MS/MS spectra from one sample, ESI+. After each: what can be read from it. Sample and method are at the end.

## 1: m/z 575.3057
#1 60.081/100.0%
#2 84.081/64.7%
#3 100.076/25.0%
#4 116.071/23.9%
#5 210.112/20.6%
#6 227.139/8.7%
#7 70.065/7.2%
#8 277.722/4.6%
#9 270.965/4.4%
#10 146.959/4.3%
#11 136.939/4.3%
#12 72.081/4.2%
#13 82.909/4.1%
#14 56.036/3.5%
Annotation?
Small ions: 116.071 C5H10NO2+, 100.076 C5H10NO+, 84.081 C5H10N+, 70.065 C4H8N+, 60.081 C3H10N+. Commonly read as 84.081 (lysine or pipecolate immonium), though other structures fit. Formula: undetermined. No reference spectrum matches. Eluted at 411 s.

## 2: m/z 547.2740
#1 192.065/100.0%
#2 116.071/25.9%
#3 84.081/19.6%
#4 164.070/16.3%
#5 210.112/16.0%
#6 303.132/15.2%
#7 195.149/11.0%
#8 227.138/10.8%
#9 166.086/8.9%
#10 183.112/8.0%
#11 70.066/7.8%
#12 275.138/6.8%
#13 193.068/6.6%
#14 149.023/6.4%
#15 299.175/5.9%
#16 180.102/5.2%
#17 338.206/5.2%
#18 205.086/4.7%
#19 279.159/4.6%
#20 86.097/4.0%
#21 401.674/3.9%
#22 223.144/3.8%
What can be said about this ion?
Small ions: 116.071 C5H10NO2+, 84.081 C5H10N+, 70.066 C4H8N+. Commonly read as 84.081 (lysine or pipecolate immonium), though other structures fit. Candidate ion formulas, none certain: C27H39N4O8+, score 0.08. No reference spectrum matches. Eluted at 416 s.

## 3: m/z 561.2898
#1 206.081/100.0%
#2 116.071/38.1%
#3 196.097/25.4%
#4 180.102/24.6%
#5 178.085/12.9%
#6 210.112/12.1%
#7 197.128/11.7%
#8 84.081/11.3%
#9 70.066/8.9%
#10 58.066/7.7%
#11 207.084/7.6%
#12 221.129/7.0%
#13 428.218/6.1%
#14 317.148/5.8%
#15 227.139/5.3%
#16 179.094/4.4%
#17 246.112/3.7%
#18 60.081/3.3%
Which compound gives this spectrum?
Small ions: 116.071 C5H10NO2+, 84.081 C5H10N+, 70.066 C4H8N+. Formula: undetermined. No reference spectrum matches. Eluted at 417 s.

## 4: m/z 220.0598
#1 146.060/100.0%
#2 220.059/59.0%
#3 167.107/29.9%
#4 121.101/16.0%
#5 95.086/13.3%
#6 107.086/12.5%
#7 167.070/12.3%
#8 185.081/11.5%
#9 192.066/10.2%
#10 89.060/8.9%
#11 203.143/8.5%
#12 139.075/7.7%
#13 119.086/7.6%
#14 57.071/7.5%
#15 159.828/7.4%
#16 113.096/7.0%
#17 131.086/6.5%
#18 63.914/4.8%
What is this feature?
Precursor loses CO to 192.066, C2H2O3 to 146.060. Candidate ion formulas, none certain: C11H10NO4+, score 0.51. If right, neutral C11H9NO4, [M+H]+. Assuming C11H10NO4+: peaks explained: 192.066 C10H10NO3+, 146.060 C9H8NO+. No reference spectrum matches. Eluted at 419 s.

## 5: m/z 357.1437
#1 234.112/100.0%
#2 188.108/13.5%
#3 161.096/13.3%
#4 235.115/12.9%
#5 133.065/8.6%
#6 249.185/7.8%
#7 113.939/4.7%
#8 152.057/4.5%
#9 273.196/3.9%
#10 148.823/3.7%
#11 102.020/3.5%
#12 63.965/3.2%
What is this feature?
Ion formula probably C19H21N2O5+. (p = 0.56). Eluted at 423 s.
Fragment ions: 133.065 = C9H9O+ | 161.096 = C11H13O+ loss of C8H8N2O4 | 234.112 = C13H16NO3+ loss of C6H5NO2

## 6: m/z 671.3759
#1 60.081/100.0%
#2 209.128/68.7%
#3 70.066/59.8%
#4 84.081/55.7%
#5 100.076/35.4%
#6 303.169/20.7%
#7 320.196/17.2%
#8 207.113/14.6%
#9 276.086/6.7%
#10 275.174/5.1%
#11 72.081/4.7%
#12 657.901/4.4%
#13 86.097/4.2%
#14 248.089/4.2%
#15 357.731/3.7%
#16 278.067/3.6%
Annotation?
Small ions: 100.076 C5H10NO+, 84.081 C5H10N+, 70.066 C4H8N+, 60.081 C3H10N+. Commonly read as 84.081 (lysine or pipecolate immonium), 70.066 (proline immonium), though other structures fit. Formula: undetermined. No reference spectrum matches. Eluted at 426 s.

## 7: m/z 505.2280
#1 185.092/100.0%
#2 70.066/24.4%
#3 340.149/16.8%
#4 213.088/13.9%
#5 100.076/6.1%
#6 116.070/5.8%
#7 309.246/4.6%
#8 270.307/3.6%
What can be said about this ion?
Small ions: 116.070 C5H10NO2+, 100.076 C5H10NO+, 70.066 C4H8N+. Commonly read as 70.066 (proline immonium), though other structures fit. Candidate ion formulas, none certain: C24H33N4O8+, score 0.08. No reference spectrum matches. Eluted at 428 s.

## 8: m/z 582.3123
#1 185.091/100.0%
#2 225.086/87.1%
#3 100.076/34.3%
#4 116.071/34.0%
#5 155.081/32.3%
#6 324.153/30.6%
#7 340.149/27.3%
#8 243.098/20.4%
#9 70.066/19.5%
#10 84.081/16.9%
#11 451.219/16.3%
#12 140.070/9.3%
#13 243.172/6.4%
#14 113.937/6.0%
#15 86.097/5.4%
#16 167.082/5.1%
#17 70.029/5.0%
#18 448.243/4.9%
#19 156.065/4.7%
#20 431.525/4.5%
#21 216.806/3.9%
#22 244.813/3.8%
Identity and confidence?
Ion C27H44N5O9+, likely [M+H]+ of C27H43N5O9; structure open. (p = 0.78). Eluted at 430 s.
Fragment ions: 70.029 = C3H4NO+ | 70.066 = C4H8N+ | 84.081 = C5H10N+ | 86.097 = C5H12N+ | 100.076 = C5H10NO+ | 116.071 = C5H10NO2+ | 140.070 = C7H10NO2+ | 155.081 = C7H11N2O2+ | 156.065 = C7H10NO3+ | 167.082 = C8H11N2O2+ | 185.091 = C8H13N2O3+ | 225.086 = C10H13N2O4+ | 243.098 = C10H15N2O5+ | 340.149 = C15H22N3O6+ | 448.243 = C23H34N3O6+ loss of C4H10N2O3 | 451.219 = C21H31N4O7+ loss of C6H13NO2
Chance of each structure for C27H43N5O9 [M+H]+: CCC(C)C(NC(=O)C1CCCCN1C(=O)C1CCCN1C(=O)CC(NC(=O)C1CC(O)CCN1)C(=O)O)C(=O)O (in silico) (0.11) | not listed (0.89)

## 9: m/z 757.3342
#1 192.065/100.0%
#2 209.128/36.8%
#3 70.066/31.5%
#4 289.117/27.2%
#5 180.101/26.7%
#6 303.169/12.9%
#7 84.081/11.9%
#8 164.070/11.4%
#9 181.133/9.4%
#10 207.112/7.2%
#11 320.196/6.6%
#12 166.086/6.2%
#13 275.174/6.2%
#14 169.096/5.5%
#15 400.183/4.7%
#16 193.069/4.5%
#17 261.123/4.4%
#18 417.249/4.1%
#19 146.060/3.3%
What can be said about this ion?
Small ions: 84.081 C5H10N+, 70.066 C4H8N+. Commonly read as 70.066 (proline immonium), though other structures fit. Formula: undetermined. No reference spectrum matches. Eluted at 437 s.

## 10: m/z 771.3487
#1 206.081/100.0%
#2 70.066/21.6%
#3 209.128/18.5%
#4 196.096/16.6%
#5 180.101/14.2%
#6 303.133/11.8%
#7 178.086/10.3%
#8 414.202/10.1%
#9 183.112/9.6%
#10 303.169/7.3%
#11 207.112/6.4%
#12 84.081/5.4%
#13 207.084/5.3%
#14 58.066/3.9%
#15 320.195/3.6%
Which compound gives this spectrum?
Small ions: 84.081 C5H10N+, 70.066 C4H8N+. Commonly read as 70.066 (proline immonium), though other structures fit. Formula: undetermined. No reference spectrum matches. Eluted at 440 s.

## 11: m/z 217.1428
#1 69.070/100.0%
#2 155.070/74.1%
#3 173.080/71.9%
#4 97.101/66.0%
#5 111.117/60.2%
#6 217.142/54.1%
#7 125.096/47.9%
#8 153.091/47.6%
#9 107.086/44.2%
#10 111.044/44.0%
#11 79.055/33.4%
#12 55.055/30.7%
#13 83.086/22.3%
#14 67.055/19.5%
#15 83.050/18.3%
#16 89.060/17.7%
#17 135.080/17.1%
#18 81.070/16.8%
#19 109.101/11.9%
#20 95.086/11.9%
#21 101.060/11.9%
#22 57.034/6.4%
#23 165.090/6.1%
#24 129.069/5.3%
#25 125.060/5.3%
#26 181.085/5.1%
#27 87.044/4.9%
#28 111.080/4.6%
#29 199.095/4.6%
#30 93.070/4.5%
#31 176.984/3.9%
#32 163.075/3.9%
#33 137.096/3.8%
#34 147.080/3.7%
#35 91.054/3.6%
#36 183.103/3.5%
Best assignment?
Candidate ion formulas, none certain: C11H21O4+, score 0.85. If right, neutral C11H20O4, [M+H]+. Assuming C11H21O4+: main product ions: 173.080 C8H13O4+, 165.090 C10H13O2+, 155.070 C8H11O3+, 153.091 C9H13O2+, 135.080 C9H11O+, 129.069 C10H9+, 125.096 C8H13O+, 111.117 C8H15+, 111.080 C7H11O+, 111.044 C6H7O2+, 109.101 C8H13+, 107.086 C8H11+, 101.060 C5H9O2+, 97.101 C7H13+, 95.086 C7H11+, 93.070 C7H9+, 89.060 C4H9O2+, 87.044 C4H7O2+, 83.086 C6H11+, 83.050 C5H7O+, 81.070 C6H9+, 79.055 C6H7+, 69.070 C5H9+, 67.055 C5H7+, 57.034 C3H5O+, 55.055 C4H7+. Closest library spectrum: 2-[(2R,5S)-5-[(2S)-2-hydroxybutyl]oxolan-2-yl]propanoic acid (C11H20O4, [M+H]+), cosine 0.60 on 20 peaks; too weak to name it. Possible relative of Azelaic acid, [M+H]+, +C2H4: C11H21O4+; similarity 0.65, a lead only. Eluted at 442 s.

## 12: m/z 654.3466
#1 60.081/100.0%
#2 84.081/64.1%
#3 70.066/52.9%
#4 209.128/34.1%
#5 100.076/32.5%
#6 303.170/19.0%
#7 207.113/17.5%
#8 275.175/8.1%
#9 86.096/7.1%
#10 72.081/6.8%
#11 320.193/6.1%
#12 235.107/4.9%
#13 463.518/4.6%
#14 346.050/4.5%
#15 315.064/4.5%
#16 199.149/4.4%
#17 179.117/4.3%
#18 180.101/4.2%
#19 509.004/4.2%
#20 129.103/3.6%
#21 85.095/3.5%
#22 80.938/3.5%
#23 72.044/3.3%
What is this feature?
Small ions: 100.076 C5H10NO+, 86.096 C5H12N+, 84.081 C5H10N+, 72.081 C4H10N+, 70.066 C4H8N+, 60.081 C3H10N+. Commonly read as 84.081 (lysine or pipecolate immonium), 70.066 (proline immonium), though other structures fit. Formula: undetermined. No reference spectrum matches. Eluted at 444 s.

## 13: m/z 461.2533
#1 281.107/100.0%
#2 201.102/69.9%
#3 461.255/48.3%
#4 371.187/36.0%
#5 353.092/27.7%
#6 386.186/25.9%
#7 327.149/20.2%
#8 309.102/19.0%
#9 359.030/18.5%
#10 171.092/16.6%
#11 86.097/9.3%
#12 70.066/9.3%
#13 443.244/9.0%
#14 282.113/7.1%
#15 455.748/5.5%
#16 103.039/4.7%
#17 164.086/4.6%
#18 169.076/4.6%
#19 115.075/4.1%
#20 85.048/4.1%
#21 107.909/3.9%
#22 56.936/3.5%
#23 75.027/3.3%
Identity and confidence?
Small ions: 86.097 C5H12N+, 70.066 C4H8N+. Formula: undetermined. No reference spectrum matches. Eluted at 445 s.

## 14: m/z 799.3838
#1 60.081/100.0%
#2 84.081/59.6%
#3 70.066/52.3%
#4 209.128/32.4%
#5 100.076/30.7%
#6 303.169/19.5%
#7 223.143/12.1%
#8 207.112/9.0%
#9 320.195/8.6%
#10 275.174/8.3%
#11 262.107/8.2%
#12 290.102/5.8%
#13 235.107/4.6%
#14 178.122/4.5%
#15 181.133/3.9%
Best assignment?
Small ions: 100.076 C5H10NO+, 84.081 C5H10N+, 70.066 C4H8N+, 60.081 C3H10N+. Commonly read as 84.081 (lysine or pipecolate immonium), 70.066 (proline immonium), though other structures fit. Formula: undetermined. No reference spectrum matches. Eluted at 447 s.

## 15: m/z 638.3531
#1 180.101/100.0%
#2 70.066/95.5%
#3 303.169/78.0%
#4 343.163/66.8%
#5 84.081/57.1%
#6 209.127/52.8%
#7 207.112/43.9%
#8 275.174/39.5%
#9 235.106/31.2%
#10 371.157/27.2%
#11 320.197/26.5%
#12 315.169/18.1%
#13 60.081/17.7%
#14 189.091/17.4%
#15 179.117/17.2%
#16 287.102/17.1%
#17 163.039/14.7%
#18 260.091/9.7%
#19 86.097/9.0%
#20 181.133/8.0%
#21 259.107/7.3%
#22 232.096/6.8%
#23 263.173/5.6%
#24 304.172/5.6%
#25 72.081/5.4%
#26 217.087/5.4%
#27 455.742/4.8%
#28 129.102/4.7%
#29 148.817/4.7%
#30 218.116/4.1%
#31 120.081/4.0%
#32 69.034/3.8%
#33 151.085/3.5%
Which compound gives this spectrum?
Ion formula probably C34H48N5O7+. (p = 0.87). Eluted at 449 s.
Fragment ions: 60.081 = C3H10N+ | 70.066 = C4H8N+ | 72.081 = C4H10N+ | 84.081 = C5H10N+ | 86.097 = C5H12N+ | 129.102 = C6H13N2O+ | 163.039 = C9H7O3+ | 179.117 = C10H15N2O+ | 180.101 = C10H14NO2+ | 181.133 = C10H17N2O+ | 189.091 = C12H13O2+ | 207.112 = C11H15N2O2+ | 209.127 = C11H17N2O2+ | 217.087 = C13H13O3+ | 232.096 = C13H14NO3+ | 235.106 = C10H13N5O2+• | 259.107 = C14H15N2O3+ | 260.091 = C14H14NO4+ | 275.174 = C16H23N2O2+ | 287.102 = C15H15N2O4+ | 315.169 = C18H23N2O3+ | 320.197 = C17H26N3O3+ | 371.157 = C15H23N4O7+

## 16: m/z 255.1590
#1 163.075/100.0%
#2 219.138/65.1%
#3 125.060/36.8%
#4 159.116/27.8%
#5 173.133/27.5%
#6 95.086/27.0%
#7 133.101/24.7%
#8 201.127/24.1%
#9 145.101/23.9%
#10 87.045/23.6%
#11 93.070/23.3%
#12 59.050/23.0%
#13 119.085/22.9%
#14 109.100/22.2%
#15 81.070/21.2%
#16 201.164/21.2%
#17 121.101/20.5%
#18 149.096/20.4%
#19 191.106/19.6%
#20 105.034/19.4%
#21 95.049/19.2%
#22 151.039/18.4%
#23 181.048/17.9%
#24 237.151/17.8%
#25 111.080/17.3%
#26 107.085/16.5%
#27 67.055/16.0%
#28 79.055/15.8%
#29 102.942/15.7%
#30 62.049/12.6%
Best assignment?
Ion formula probably C14H23O4+. Another ion of the same compound would help confirm this. (p = 0.81). Eluted at 449 s.
Fragment ions: 59.050 = C3H7O+ loss of C11H16O3 | 67.055 = C5H7+ loss of C9H16O4 | 79.055 = C6H7+ loss of C8H16O4 | 81.070 = C6H9+ loss of C8H14O4 | 87.045 = C4H7O2+ loss of C10H16O2 | 93.070 = C7H9+ loss of C7H14O4 | 95.049 = C6H7O+ loss of C8H16O3 | 95.086 = C7H11+ loss of C7H12O4 | 105.034 = C7H5O+ loss of C7H18O3 | 107.085 = C8H11+ loss of C6H12O4 | 109.100 = C8H13+ loss of C6H10O4 | 111.080 = C7H11O+ loss of C7H12O3 | 119.085 = C9H11+ loss of C5H12O4 | 121.101 = C9H13+ loss of C5H10O4 | 125.060 = C7H9O2+ loss of C7H14O2 | 133.101 = C10H13+ loss of C4H10O4 | 145.101 = C11H13+ loss of C3H10O4 | 149.096 = C10H13O+ loss of C4H10O3 | 159.116 = C12H15+ loss of C2H8O4 | 173.133 = C13H17+ loss of CH6O4 | 191.106 = C12H15O2+ loss of C2H8O2 | 201.127 = C14H17O+ loss of 3 H2O | 219.138 = C14H19O2+ loss of 2 H2O

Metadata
Listed for the study as a whole: Bacteria, Fungi
Acquired on: Q Exactive Plus
Run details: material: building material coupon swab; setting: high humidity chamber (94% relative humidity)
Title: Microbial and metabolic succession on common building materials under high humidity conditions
